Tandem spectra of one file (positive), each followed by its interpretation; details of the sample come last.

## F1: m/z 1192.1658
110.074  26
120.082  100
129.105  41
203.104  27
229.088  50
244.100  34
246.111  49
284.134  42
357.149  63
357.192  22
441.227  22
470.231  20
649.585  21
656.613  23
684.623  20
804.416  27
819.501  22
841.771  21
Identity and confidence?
Not annotated. Observed at 410 s.

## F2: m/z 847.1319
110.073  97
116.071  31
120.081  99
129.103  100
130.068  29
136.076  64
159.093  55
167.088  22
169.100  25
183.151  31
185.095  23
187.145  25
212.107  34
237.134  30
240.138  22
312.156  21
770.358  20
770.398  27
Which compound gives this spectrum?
Fragments with one fitting formula: 136.076 C8H10NO+, 116.071 C5H10NO2+. Commonly read as 136.076 (tyrosine immonium), though other structures fit. Observed at 406 s.

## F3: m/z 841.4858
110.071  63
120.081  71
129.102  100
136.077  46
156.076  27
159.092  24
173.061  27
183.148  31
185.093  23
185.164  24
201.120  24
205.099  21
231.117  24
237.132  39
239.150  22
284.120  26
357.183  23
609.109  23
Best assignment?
Unassigned. Observed at 420 s.

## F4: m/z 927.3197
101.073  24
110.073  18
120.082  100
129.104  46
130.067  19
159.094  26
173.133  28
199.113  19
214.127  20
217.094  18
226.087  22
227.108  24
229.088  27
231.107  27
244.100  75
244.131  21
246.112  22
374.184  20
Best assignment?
Fragments with one fitting formula: 173.133 C13H17+. Observed at 410 s.

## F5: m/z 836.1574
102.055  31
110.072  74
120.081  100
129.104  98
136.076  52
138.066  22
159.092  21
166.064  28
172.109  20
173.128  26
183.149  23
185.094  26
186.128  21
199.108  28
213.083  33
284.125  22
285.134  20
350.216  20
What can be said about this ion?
Fragments with one fitting formula: 136.076 C8H10NO+, 102.055 C4H8NO2+. Commonly read as 136.076 (tyrosine immonium), though other structures fit. Observed at 405 s.

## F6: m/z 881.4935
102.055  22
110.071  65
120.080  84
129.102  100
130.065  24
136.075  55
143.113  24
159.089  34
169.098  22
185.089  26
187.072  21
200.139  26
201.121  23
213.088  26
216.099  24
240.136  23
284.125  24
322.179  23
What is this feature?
Fragments with one fitting formula: 130.065 C9H8N+, 102.055 C4H8NO2+. Commonly read as 130.065 (indole methylene), though other structures fit. Observed at 422 s.

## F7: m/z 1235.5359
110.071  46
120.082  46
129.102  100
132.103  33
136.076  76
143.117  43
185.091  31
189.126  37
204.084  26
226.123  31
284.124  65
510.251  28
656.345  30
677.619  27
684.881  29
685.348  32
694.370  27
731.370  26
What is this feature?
Fragments with one fitting formula: 132.103 C6H14NO2+. Observed at 406 s.

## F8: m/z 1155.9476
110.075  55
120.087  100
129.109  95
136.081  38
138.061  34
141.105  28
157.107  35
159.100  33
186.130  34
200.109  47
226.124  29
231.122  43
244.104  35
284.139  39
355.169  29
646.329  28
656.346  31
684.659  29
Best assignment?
Ion formula probably C70H127N2O10+. Observed at 409 s.

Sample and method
Organism: Homo sapiens
Mass spectrometer: maXis
Method: aqueous extract, maXis
Material: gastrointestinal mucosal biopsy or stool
Project: Human dataset
Tags: Human, Gastrointestinal tract
